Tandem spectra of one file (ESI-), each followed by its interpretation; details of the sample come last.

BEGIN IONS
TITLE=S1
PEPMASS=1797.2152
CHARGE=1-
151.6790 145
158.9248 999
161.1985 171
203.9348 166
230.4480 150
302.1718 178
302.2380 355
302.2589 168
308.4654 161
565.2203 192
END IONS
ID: Ion formula probably C94H177N2O25P2-. The selected precursor is its M+1 isotope peak. Elutes at 16.8 min.

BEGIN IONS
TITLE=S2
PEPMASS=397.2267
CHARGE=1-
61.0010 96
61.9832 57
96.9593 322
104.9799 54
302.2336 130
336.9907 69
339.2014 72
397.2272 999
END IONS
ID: Ion formula probably C18H37O7S-. This ion alone may not settle the call. Elutes at 17.1 min.

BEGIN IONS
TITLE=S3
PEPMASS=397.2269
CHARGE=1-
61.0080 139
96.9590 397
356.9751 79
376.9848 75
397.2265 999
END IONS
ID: Ion formula probably C18H37O7S-. This ion alone may not settle the call. Elutes at 16.7 min.

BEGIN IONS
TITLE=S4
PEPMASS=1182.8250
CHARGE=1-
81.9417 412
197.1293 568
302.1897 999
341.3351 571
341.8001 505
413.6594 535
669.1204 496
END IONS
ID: Ion formula probably C62H108N11O11-. This ion alone may not settle the call. Some main peaks are unassigned, so the spectrum may be mixed. Elutes at 16.6 min.

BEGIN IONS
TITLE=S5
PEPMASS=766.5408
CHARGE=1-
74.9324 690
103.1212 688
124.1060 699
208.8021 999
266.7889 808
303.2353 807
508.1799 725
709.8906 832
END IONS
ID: Ion formula probably C43H77NO8P-. Some main peaks are unassigned, so the spectrum may be mixed. Elutes at 17.3 min.

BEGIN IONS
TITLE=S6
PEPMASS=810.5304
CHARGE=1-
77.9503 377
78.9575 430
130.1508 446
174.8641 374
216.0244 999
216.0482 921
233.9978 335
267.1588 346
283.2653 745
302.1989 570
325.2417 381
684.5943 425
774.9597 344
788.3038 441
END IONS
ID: Ion formula probably C44H77NO10P-. Elutes at 17.1 min.

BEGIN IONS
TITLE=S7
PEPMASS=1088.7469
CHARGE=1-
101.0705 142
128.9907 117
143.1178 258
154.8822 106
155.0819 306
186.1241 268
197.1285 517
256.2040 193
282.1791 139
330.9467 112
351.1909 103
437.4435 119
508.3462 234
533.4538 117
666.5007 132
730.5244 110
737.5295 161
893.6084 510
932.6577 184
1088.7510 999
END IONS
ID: Ion formula probably C55H98N11O11-. Elutes at 17.2 min.
Candidates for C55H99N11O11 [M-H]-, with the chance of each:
  CCC1NC(=O)CN(C)C(=O)C(C(C)C)N(C)C(=O)C(CC(C)C)N(C)C(=O)C(CC(C)C)N(C)C(=O)C(C)NC(=O)C(C)NC(=O)C(CC(C)C)N(C)C(=O)C(C(C)C)NC(=O)C(CC(C)C)N(C)C(=O)CN(C)C1=O: 28%
  none of these: 72%
Peak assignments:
  155.0819 C5H9N5O-•
  256.2040 C13H26N3O2-
  282.1791 C9H24N5O5-
  1088.7510 C55H98N11O11- (precursor)

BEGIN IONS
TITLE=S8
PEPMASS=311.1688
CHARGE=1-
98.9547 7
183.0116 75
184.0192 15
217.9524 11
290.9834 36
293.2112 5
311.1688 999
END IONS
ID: The ion is C17H27O3S-. Elutes at 17.0 min.

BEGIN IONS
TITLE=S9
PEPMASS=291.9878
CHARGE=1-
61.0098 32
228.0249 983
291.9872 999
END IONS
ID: Ion formula probably C8H4F6NO2S-. This scan alone may not settle the call. Elutes at 16.7 min.

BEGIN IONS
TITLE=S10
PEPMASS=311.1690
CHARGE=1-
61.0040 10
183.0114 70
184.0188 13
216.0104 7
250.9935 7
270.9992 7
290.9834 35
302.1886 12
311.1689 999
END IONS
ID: The ion is C17H27O3S-. This scan alone may not settle the call. Elutes at 17.4 min.

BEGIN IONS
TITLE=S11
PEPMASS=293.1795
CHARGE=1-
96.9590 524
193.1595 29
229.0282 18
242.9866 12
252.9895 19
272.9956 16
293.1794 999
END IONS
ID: Likely formula C14H30O4S ([M-H]-, ion C14H29O4S-). Elutes at 17.2 min.

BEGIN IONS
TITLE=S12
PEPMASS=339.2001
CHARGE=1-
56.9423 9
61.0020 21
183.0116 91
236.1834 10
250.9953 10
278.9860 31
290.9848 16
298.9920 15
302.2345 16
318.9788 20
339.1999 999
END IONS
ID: Likely formula C19H32O3S ([M-H]-, ion C19H31O3S-). Elutes at 17.2 min.

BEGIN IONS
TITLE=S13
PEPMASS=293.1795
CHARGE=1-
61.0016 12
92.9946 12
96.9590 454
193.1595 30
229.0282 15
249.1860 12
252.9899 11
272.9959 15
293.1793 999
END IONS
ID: Likely formula C14H30O4S ([M-H]-, ion C14H29O4S-). Elutes at 16.8 min.

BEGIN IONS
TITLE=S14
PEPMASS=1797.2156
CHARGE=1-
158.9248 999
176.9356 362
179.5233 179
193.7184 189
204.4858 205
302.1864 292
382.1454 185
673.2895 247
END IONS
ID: Ion formula probably C94H177N2O25P2-. The selected precursor is its M+1 isotope peak. Elutes at 17.0 min.

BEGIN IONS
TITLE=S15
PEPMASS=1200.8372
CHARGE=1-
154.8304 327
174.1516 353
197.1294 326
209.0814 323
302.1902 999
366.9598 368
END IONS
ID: [M-H]- of C62H111N11O12; a weak lead is CC=CCC(C)C(O)C1C(=O)NC(CC)C(=O)N(C)CC(=O)N(C)C(C(C)CC)C(=O)NC(C(C)C)C(=O)N(C)C(CC(C)C)C(=O)NC(C)C(=O)NC(C)C(=O)N(C)C(CC(C)C)C(=O)N(C)C(CC(C)C)C(=O)N(C)C(C(C)C)C(=O)N1C or something close to it. Elutes at 16.6 min.
Peak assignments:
  174.1516 C9H20NO2-
  197.1294 C10H17N2O2-
  209.0814 C9H11N3O3-•
  302.1902 C19H26O3-•

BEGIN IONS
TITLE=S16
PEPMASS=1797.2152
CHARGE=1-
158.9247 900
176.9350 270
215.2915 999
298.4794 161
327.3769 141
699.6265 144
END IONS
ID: Ion formula probably C94H177N2O25P2-. The selected precursor is its M+1 isotope peak. Elutes at 16.7 min.

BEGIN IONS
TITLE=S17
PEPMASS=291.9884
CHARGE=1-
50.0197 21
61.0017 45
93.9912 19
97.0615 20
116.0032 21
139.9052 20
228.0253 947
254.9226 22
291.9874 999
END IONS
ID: Likely formula C8H5F6NO2S ([M-H]-, ion C8H4F6NO2S-). Class: Benzene and substituted derivatives. This scan alone may not settle the call. Elutes at 17.2 min.
Candidates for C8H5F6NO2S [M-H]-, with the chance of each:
  3,5-bis(trifluoromethyl)benzenesulfonamide, NS(=O)(=O)c1cc(C(F)(F)F)cc(C(F)(F)F)c1: 18%
  2,5-bis(trifluoromethyl)benzenesulfonamide, NS(=O)(=O)c1cc(C(F)(F)F)ccc1C(F)(F)F: 5%
  2,4-bis(trifluoromethyl)benzenesulfonamide, NS(=O)(=O)c1ccc(C(F)(F)F)cc1C(F)(F)F: 4%
  none of these: 73%
Peak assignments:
  228.0253 C8H4F6N- loss of O2S
  291.9874 C8H4F6NO2S- (precursor)

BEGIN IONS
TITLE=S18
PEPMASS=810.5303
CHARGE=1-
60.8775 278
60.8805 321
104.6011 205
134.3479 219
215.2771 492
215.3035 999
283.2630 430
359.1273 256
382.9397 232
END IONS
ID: Ion formula probably C44H77NO10P-. Some main peaks are unassigned, so the spectrum may be mixed. Elutes at 16.9 min.

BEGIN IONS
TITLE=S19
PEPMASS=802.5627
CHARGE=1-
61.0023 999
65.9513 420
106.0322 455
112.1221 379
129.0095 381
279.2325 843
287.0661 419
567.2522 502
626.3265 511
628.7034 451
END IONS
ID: Ion formula probably C43H81NO10P-. Some main peaks are unassigned, so the spectrum may be mixed. Elutes at 17.2 min.

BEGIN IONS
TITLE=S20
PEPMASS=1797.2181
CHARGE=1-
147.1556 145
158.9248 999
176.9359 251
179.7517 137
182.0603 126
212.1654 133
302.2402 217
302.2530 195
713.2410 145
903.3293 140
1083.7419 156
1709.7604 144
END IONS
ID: Ion formula probably C94H177N2O25P2-. The selected precursor is its M+1 isotope peak. Elutes at 17.2 min.

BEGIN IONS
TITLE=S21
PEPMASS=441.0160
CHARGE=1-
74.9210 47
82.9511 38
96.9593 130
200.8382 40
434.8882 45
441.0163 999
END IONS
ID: Likely inorganic or metal-containing ion. The spectrum may be mixed. Elutes at 17.2 min.

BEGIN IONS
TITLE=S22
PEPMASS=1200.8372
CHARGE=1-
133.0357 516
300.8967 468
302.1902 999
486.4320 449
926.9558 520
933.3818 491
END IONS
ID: Likely formula C62H111N11O12 ([M-H]-, ion C62H110N11O12-). Elutes at 17.4 min.

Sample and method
Source: Mus musculus
Mass spectrometer: Thermo Q Exactive HF-X Orbitrap
Study design: Mice carrying the p53 K316P mutation, which shifts p53 toward the cytoplasm, show higher liver lipid levels. Liver lipidomics compared four wild type and four K316P mutant mice to probe the mechanism.
Preparation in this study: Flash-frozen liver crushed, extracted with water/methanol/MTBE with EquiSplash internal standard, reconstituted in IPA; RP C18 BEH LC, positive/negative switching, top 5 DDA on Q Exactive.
Sample metadata: genotype: p53 K316P mutant; extract: water/methanol/MTBE liquid-liquid partition; strain: C57BL/6J; material: liver; method: reversed phase C18 lipidomics, positive/negative switching
Dataset: p53 K316P mutation results in increased liver triglyceride levels and increased rates of de novo lipogenesis.
Repository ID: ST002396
